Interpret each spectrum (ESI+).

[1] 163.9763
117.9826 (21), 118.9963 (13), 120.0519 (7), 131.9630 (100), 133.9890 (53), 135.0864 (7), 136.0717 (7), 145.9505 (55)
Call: Likely iron adduct ion: FeC3H8O4+. This scan alone may not settle the call. (p = 0.89). tR 6.5 min.

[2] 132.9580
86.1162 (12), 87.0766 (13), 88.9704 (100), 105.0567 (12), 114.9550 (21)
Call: Reads as inorganic or metal-containing ion. This scan alone may not settle the call. (p = 0.77). tR 6.5 min.

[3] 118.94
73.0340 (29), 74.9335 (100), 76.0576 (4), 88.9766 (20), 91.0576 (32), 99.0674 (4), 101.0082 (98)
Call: Reads as inorganic or metal-containing ion. This scan alone may not settle the call. (p = 0.78). tR 6.6 min.

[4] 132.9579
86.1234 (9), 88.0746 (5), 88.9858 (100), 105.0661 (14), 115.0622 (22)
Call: Reads as inorganic or metal-containing ion. This scan alone may not settle the call. (p = 0.69). tR 6.6 min.

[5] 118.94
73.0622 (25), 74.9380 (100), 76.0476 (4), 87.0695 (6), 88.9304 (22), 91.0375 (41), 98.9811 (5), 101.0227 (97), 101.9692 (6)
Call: Reads as inorganic or metal-containing ion. This scan alone may not settle the call. (p = 0.78). tR 6.5 min.

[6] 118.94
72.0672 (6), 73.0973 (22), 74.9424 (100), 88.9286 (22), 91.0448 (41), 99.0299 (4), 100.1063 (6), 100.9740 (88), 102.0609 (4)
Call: Reads as inorganic or metal-containing ion. This scan alone may not settle the call. (p = 0.78). tR 6.6 min.

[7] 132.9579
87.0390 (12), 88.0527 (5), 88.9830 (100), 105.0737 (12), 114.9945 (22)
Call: Reads as inorganic or metal-containing ion. (p = 0.80). tR 6.7 min.

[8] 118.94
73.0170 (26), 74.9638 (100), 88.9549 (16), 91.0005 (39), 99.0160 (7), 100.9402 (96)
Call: Reads as inorganic or metal-containing ion. This scan alone may not settle the call. (p = 0.78). tR 6.7 min.

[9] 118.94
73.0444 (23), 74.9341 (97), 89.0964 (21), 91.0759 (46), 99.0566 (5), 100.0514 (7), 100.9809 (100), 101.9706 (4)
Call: Reads as inorganic or metal-containing ion. This scan alone may not settle the call. (p = 0.78). tR 6.5 min.

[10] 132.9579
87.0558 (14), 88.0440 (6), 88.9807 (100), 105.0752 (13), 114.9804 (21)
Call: Reads as inorganic or metal-containing ion. This scan alone may not settle the call. (p = 0.62). tR 6.6 min.

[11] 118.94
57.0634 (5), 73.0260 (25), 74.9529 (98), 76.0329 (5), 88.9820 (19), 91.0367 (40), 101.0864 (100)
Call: Reads as inorganic or metal-containing ion. This scan alone may not settle the call. (p = 0.78). tR 6.7 min.

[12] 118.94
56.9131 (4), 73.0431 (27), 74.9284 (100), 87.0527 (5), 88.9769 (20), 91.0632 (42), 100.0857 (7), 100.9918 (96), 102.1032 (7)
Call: Reads as inorganic or metal-containing ion. This scan alone may not settle the call. (p = 0.78). tR 6.6 min.

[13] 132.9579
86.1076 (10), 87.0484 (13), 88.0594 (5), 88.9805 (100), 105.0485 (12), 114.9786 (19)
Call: Reads as inorganic or metal-containing ion. This scan alone may not settle the call. (p = 0.73). tR 6.6 min.

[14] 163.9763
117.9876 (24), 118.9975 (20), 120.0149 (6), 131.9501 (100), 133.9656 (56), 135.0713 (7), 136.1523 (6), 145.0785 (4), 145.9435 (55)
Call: Reads as inorganic or metal-containing ion. This scan alone may not settle the call. (p = 0.73). tR 6.5 min.

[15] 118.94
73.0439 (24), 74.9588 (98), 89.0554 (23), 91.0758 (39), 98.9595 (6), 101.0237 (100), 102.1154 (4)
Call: Reads as inorganic or metal-containing ion. This scan alone may not settle the call. (p = 0.78). tR 6.6 min.

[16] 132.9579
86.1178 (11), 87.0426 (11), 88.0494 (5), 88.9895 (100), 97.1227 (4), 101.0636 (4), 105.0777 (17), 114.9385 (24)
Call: Reads as inorganic or metal-containing ion. This scan alone may not settle the call. (p = 0.71). tR 6.5 min.

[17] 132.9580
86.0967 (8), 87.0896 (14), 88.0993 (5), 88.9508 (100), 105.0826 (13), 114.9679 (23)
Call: Reads as inorganic or metal-containing ion. This scan alone may not settle the call. (p = 0.71). tR 6.6 min.

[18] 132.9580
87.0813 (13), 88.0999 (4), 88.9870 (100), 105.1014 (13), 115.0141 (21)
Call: Reads as inorganic or metal-containing ion. This scan alone may not settle the call. (p = 0.78). tR 6.6 min.

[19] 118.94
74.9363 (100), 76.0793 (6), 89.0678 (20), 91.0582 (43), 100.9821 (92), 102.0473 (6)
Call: Reads as inorganic or metal-containing ion. This scan alone may not settle the call. (p = 0.78). tR 6.6 min.

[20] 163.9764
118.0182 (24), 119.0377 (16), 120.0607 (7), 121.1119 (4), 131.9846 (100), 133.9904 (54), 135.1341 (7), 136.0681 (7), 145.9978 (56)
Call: Reads as inorganic or metal-containing ion. This scan alone may not settle the call. (p = 0.71). tR 6.5 min.

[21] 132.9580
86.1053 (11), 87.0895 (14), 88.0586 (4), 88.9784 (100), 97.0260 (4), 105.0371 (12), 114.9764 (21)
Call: Reads as inorganic or metal-containing ion. This scan alone may not settle the call. (p = 0.74). tR 6.5 min.

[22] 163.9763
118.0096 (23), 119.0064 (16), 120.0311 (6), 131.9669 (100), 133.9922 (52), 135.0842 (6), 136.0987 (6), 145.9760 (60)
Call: Reads as inorganic or metal-containing ion. This scan alone may not settle the call. (p = 0.78). tR 6.5 min.

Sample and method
MS platform: LTQ Orbitrap Velos (Thermo Scientific)
Sample: run type: pooled QC
Project: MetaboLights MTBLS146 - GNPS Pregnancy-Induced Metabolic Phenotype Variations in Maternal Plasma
